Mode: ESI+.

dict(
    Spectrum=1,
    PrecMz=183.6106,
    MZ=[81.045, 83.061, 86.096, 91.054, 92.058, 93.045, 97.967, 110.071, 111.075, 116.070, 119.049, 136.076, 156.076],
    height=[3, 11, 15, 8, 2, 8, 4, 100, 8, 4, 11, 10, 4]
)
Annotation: Formula: undetermined. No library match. Eluted at 57 s.

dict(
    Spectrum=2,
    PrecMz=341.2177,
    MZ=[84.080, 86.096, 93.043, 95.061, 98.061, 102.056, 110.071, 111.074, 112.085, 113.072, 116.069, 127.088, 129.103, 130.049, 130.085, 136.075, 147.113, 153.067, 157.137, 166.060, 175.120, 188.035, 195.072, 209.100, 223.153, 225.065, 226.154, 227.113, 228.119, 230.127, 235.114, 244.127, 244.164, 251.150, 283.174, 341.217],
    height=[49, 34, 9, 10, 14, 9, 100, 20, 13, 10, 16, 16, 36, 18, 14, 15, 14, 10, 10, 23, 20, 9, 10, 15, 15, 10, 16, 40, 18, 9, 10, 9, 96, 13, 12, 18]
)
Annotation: Ion C16H29N4O4+, likely [M+H]+ of C16H28N4O4; structure open. A better scan would help confirm this. Estimated probability 0.88. Eluted at 59 s.
Chance of each structure for C16H28N4O4 [M+H]+: prolylprolyllysine, NCCCCC(NC(=O)C1CCCN1C(=O)C1CCCN1)C(=O)O (18%) | none of these (82%)
Peak formulas, by exact mass: 84.080 C5H10N+ | 86.096 C5H12N+ | 95.061 C5H7N2+ | 98.061 C5H8NO+ | 110.071 C5H8N3+ | 129.103 C6H13N2O+ | 130.049 C5H8NO3+ | 136.075 C8H10NO+ | 147.113 C6H15N2O2+ | 153.067 C7H9N2O2+ | 166.060 C7H8N3O2+ | 175.120 C6H15N4O2+ | 226.154 C11H20N3O2+ | 227.113 C9H15N4O3+ | 251.150 C12H19N4O2+ (C4H10O2 lost) | 341.217 precursor

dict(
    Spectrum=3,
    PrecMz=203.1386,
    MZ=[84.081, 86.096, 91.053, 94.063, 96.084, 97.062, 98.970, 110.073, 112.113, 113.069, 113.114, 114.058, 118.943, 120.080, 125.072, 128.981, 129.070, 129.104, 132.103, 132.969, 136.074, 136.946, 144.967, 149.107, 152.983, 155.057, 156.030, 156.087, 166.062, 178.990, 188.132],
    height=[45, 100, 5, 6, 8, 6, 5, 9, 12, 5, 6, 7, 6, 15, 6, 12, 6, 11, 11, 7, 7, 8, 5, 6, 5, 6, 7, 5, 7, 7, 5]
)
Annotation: Ion C9H19N2O3+, likely [M+H]+ of C9H18N2O3; structure open. Class: Carboxylic acids and derivatives. Estimated probability 0.79. Eluted at 65 s.
Chance of each structure for C9H18N2O3 [M+H]+: Ala-Ile, CCC(C)C(NC(=O)C(C)N)C(=O)O (10%) | Leu-ala, CC(C)CC(N)C(=O)NC(C)C(=O)O (6%) | none of these (84%)
Peak formulas, by exact mass: 84.081 C5H10N+ | 86.096 C5H12N+ | 112.113 C7H14N+ (C2H5NO3 lost) | 120.080 C8H10N+ (CH9NO3 lost) | 149.107 C9H13N2+ (3 H2O lost)

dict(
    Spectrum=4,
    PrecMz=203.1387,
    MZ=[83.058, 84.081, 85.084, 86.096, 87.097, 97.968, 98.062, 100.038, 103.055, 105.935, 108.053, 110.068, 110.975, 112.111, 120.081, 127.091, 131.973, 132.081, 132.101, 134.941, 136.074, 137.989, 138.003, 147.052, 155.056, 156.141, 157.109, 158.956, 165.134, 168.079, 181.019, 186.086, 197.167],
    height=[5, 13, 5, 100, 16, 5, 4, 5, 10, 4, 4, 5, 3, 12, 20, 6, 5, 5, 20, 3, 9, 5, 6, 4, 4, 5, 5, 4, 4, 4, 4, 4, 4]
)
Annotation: Ion C9H19N2O3+, likely [M+H]+ of C9H18N2O3; structure open. Estimated probability 0.80. Eluted at 66 s.
Peak formulas, by exact mass: 84.081 C5H10N+ | 86.096 C5H12N+ | 100.038 C4H6NO2+ | 112.111 C7H14N+ (C2H5NO3 lost) | 120.081 C8H10N+ (CH9NO3 lost) | 132.081 C9H10N+ (H9NO3 lost) | 132.101 C6H14NO2+ (C3H5NO lost)

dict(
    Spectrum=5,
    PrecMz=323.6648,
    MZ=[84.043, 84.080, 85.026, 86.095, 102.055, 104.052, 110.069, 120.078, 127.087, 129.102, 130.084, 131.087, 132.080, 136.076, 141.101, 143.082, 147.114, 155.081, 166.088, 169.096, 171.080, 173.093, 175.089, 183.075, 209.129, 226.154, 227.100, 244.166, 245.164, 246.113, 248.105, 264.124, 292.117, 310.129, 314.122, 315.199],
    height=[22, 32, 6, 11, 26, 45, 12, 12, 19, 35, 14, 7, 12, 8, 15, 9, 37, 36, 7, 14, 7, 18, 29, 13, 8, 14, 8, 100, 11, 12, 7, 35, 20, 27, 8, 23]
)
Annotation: By mass alone: 102.055 C4H8NO2+, 84.080 C5H10N+, 84.043 C4H6NO+. Possible markers: 84.080 (lysine or pipecolate immonium), 84.043 (glutamate or glutamine fragment). Formula: undetermined. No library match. Eluted at 68 s.

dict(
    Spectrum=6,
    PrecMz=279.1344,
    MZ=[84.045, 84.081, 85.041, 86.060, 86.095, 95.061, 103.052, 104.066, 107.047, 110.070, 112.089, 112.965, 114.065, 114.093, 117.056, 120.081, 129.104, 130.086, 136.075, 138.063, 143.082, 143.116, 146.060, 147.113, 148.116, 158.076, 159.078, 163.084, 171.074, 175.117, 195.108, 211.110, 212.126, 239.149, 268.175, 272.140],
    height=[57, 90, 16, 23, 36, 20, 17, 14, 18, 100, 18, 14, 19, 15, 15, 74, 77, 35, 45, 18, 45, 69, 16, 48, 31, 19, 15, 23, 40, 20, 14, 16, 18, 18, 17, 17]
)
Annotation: Ion formula C14H19N2O4+; adduct and structure open. A better scan would help confirm this. Eluted at 68 s.

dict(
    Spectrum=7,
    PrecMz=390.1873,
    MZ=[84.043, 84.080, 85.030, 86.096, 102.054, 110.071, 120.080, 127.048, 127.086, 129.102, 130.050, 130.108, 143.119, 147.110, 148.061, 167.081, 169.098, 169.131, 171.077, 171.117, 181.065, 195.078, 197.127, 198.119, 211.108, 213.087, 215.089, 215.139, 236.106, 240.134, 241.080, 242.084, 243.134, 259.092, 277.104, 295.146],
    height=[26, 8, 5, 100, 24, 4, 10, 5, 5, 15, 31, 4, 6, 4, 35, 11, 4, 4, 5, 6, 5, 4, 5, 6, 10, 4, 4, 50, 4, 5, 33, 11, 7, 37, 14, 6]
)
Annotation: [M+H]+ of C16H27N3O8; a weak lead is Leu-Glu-Glu, CC(C)CC(N)C(=O)NC(CCC(=O)O)C(=O)NC(CCC(=O)O)C(=O)O or something close to it. Class: Polypeptides. Estimated probability 0.52. Eluted at 70 s.
Chance of each structure for C16H27N3O8 [M+H]+: Leu-Glu-Glu, CC(C)CC(N)C(=O)NC(CCC(=O)O)C(=O)NC(CCC(=O)O)C(=O)O (40%) | Ile-Glu-Glu, CCC(C)C(N)C(=O)NC(CCC(=O)O)C(=O)NC(CCC(=O)O)C(=O)O (6%) | none of these (54%)
Peak formulas, by exact mass: 84.080 C5H10N+ | 86.096 C5H12N+ | 102.054 C4H8NO2+ | 110.071 C5H8N3+ | 120.080 C8H10N+ | 127.086 C6H11N2O+ | 129.102 C6H13N2O+ | 130.050 C5H8NO3+ | 143.119 C7H15N2O+ | 148.061 C5H10NO4+ | 167.081 C8H11N2O2+ | 169.098 C8H13N2O2+ | 171.117 C13H15+ | 181.065 C13H9O+ | 195.078 C9H11N2O3+ | 211.108 C10H15N2O3+ | 213.087 C9H13N2O4+ | 215.089 C5H15N2O7+ | 215.139 C10H19N2O3+ | 240.134 C11H18N3O3+ | 241.080 C10H13N2O5+ | 243.134 C11H19N2O4+ | 259.092 C10H15N2O6+ | 277.104 C10H17N2O7+

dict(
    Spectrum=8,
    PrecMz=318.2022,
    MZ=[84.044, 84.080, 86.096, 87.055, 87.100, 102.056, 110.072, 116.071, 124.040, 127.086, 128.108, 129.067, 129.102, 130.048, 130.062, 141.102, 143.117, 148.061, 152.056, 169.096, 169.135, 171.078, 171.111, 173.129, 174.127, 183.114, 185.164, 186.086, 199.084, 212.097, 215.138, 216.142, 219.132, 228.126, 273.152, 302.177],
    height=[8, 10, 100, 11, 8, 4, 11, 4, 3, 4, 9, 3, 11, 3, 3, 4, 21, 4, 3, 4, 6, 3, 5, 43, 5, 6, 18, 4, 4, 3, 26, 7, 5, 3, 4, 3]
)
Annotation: Ion C14H28N3O5+, likely [M+H]+ of C14H27N3O5; structure open. Estimated probability 0.87. Eluted at 74 s.
Chance of each structure for C14H27N3O5 [M+H]+: Val-Leu-Ser, CC(C)CC(NC(=O)C(N)C(C)C)C(=O)NC(CO)C(=O)O (7%) | Leu-Ser-Val, CC(C)CC(N)C(=O)NC(CO)C(=O)NC(C(=O)O)C(C)C (4%) | Ser-Leu-Val, CC(C)CC(NC(=O)C(N)CO)C(=O)NC(C(=O)O)C(C)C (4%) | Val-Ile-Ser, CCC(C)C(NC(=O)C(N)C(C)C)C(=O)NC(CO)C(=O)O (3%) | none of these (82%)
Peak formulas, by exact mass: 84.044 C4H6NO+ | 84.080 C5H10N+ | 86.096 C5H12N+ | 87.055 C3H7N2O+ | 102.056 C4H8NO2+ | 127.086 C6H11N2O+ | 128.108 C7H14NO+ | 129.102 C6H13N2O+ | 143.117 C7H15N2O+ | 148.061 C5H10NO4+ | 169.096 C8H13N2O2+ | 169.135 C9H17N2O+ | 173.129 C8H17N2O2+ | 174.127 C12H16N+ | 185.164 C10H21N2O+

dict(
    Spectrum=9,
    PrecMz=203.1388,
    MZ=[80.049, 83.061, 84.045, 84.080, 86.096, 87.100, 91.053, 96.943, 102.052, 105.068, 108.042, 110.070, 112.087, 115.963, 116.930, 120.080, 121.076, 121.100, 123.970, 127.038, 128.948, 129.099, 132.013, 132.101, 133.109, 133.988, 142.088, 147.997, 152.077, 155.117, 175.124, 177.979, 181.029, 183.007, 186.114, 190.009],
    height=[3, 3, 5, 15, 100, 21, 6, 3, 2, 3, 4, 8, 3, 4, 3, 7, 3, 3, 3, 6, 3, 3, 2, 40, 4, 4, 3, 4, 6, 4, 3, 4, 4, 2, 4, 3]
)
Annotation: Ion C9H19N2O3+, likely [M+H]+ of C9H18N2O3; structure open. A better scan would help confirm this. Estimated probability 0.81. Eluted at 75 s.
Chance of each structure for C9H18N2O3 [M+H]+: Ala-Ile, CCC(C)C(NC(=O)C(C)N)C(=O)O (13%) | Ala-Leu, CC(C)CC(NC(=O)C(C)N)C(=O)O (7%) | Leu-ala, CC(C)CC(N)C(=O)NC(C)C(=O)O (4%) | H-Beta-Ala-Leu-OH, CC(C)CC(NC(=O)CCN)C(=O)O (3%) | none of these (73%)
Peak formulas, by exact mass: 84.045 C4H6NO+ | 86.096 C5H12N+ | 120.080 C8H10N+ (CH9NO3 lost) | 132.101 C6H14NO2+ (C3H5NO lost)

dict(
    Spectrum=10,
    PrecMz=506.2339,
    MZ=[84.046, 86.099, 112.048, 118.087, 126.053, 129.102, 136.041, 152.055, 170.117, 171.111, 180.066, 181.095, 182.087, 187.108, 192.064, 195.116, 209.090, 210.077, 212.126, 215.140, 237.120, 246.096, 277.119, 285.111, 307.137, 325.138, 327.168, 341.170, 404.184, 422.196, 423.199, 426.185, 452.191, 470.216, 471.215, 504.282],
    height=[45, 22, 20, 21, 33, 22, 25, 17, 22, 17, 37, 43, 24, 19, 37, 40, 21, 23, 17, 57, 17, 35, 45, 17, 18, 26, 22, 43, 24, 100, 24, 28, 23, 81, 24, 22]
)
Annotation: Ion formula probably C21H36N3O11+. A better scan would help confirm this. Estimated probability 0.76. Eluted at 76 s.
Peak formulas, by exact mass: 118.087 C5H12NO2+ | 129.102 C6H13N2O+ | 152.055 C4H10NO5+ | 170.117 C9H16NO2+ | 180.066 C9H10NO3+ | 187.108 C8H15N2O3+ | 192.064 C10H10NO3+ | 195.116 C15H15+ | 210.077 C10H12NO4+ | 215.140 C10H19N2O3+ | 246.096 C10H16NO6+ | 277.119 C14H17N2O4+ | 325.138 C15H21N2O6+ | 327.168 C19H23N2O3+ | 341.170 C16H25N2O6+

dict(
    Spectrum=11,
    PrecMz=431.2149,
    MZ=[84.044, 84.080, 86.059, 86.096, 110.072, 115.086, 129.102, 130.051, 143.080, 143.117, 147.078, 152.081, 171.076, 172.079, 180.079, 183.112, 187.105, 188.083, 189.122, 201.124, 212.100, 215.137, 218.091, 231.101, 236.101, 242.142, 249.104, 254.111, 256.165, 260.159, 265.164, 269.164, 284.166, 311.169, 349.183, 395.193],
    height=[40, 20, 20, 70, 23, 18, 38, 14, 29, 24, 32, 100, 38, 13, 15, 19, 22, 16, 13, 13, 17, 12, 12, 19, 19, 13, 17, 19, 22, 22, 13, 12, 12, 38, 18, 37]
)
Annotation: Losses from the precursor: 2 H2O to 395.193. By mass alone: 171.076 C7H11N2O3+, 152.081 C7H10N3O+, 130.051 C5H8NO3+, 115.086 C5H11N2O+, 86.096 C5H12N+, 86.059 C4H8NO+, 84.080 C5H10N+, 84.044 C4H6NO+. Possible markers: 86.096 (leucine or isoleucine immonium), 84.080 (lysine or pipecolate immonium), 84.044 (glutamate or glutamine fragment). Formula: undetermined. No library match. Eluted at 77 s.

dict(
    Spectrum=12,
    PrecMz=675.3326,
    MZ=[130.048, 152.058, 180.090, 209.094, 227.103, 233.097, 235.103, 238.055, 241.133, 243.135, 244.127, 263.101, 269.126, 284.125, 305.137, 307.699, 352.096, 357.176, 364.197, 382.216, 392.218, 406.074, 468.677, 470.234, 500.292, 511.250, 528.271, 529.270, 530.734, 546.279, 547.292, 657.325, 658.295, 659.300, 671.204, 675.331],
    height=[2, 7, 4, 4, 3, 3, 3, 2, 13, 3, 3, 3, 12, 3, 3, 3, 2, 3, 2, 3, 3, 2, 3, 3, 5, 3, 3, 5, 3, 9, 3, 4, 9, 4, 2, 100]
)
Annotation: Ion C27H47N8O12+, likely [M+H]+ of C27H46N8O12; structure open. A better scan would help confirm this. Estimated probability 0.81. Eluted at 78 s.
Chance of each structure for C27H46N8O12 [M+H]+: CC(C)CC(NC(=O)C(CCC(=O)O)NC(=O)C(N)CCCN=C(N)N)C(=O)NC(CCC(=O)O)C(=O)NC(CCC(=O)O)C(=O)O (13%) | CCC(C)C(NC(=O)C(CCC(=O)O)NC(=O)C(N)CCCNC(=N)N)C(=O)NC(CCC(=O)O)C(=O)NC(CCC(=O)O)C(=O)O (in silico) (4%) | none of these (83%)
Peak formulas, by exact mass: 152.058 C7H8N2O2+• | 180.090 C9H12N2O2+• | 209.094 C13H11N3+• | 233.097 C17H13O+ | 235.103 C7H15N4O5+ | 238.055 C7H12NO8+ | 241.133 C15H17N2O+ | 244.127 C8H16N6O3+• | 263.101 C9H11N8O2+ | 305.137 C17H21O5+ | 392.218 C20H30N3O5+ | 406.074 C13H16N3O12+ | 500.292 C19H42N5O10+ | 528.271 C26H36N6O6+• | 546.279 C23H40N5O10+ | 547.292 C19H43N6O12+ | 675.331 precursor

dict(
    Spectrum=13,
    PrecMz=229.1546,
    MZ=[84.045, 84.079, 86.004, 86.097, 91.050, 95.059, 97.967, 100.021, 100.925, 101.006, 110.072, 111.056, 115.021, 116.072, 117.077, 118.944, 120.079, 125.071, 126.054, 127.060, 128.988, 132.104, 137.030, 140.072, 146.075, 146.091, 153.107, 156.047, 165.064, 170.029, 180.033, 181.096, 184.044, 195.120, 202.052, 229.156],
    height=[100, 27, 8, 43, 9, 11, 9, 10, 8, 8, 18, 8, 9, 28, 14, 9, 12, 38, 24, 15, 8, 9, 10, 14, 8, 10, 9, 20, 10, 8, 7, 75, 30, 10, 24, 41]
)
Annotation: Ion formula probably C11H21N2O3+. Eluted at 80 s.

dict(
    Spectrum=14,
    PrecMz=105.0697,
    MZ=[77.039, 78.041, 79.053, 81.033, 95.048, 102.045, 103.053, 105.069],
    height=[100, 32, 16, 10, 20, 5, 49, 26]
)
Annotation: Ion formula C8H9+; adduct and structure open. A better scan would help confirm this. Estimated probability 0.98. Eluted at 80 s.
Peak formulas, by exact mass: 77.039 C6H5+ (C2H4 lost) | 79.053 C6H7+ (C2H2 lost) | 105.069 precursor

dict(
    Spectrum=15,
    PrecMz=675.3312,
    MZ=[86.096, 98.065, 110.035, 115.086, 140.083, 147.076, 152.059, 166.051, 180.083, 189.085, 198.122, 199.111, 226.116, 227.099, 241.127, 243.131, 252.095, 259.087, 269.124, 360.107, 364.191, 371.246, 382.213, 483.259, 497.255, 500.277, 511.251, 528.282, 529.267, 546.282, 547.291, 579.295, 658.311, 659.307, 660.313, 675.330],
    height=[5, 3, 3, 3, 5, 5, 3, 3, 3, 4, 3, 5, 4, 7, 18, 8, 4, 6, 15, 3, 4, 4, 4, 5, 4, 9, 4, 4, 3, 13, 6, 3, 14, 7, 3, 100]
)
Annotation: Ion C27H47N8O12+, likely [M+H]+ of C27H46N8O12; structure open. Estimated probability 0.81. Eluted at 80 s.
Chance of each structure for C27H46N8O12 [M+H]+: CC(C)CC(NC(=O)C(CCC(=O)O)NC(=O)C(N)CCCN=C(N)N)C(=O)NC(CCC(=O)O)C(=O)NC(CCC(=O)O)C(=O)O (16%) | CCC(C)C(NC(=O)C(CCC(=O)O)NC(=O)C(N)CCCNC(=N)N)C(=O)NC(CCC(=O)O)C(=O)NC(CCC(=O)O)C(=O)O (in silico) (5%) | none of these (79%)
Peak formulas, by exact mass: 86.096 C5H12N+ | 110.035 C4H4N3O+ | 115.086 C5H11N2O+ | 140.083 C6H10N3O+ | 147.076 C5H11N2O3+ | 166.051 C8H8NO3+ | 198.122 C7H14N6O+• | 199.111 C14H15O+ | 241.127 C9H21O7+ | 259.087 C17H11N2O+ | 500.277 C25H36N6O5+• | 546.282 C26H38N6O7+• | 547.291 C19H43N6O12+ | 579.295 C23H43N6O11+ (C4H4N2O lost) | 675.330 precursor

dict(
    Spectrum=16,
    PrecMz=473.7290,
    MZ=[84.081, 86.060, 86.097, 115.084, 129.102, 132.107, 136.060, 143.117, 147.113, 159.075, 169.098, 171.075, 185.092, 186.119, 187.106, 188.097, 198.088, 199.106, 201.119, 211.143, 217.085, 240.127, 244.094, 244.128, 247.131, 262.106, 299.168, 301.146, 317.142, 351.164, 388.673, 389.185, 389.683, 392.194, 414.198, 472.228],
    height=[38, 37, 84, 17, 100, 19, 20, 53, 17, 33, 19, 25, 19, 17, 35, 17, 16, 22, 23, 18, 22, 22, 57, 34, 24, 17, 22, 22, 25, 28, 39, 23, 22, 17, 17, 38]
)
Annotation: By mass alone: 129.102 C6H13N2O+, 86.097 C5H12N+, 86.060 C4H8NO+, 84.081 C5H10N+. Possible markers: 86.097 (leucine or isoleucine immonium), 84.081 (lysine or pipecolate immonium). Formula: undetermined. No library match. Eluted at 81 s.

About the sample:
Organism: Enterococcus faecium
Acquired on: maXis
Strain: Enterococcus faecium ERV165
Material: bacterial culture
Method: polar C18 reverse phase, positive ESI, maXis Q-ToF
Extract: methanol
Time: 72 h anaerobic incubation
Medium: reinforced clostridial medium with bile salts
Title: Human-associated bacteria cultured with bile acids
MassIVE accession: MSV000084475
